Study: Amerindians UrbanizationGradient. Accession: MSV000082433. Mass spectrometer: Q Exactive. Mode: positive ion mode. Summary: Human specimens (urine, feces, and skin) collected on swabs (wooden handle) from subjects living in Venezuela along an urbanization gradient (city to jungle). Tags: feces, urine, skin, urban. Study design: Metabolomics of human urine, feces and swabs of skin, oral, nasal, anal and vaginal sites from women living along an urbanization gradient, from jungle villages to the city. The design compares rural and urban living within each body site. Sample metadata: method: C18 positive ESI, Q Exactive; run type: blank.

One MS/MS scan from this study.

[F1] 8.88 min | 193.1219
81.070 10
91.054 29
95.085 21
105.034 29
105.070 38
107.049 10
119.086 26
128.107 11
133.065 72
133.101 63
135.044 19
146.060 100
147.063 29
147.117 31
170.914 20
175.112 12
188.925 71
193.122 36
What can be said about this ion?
Main product ions: 133.101 C10H13+, 133.065 C9H9O+. Likely formula C12H16O2 ([M+H]+, ion C12H17O2+). (p = 0.73)
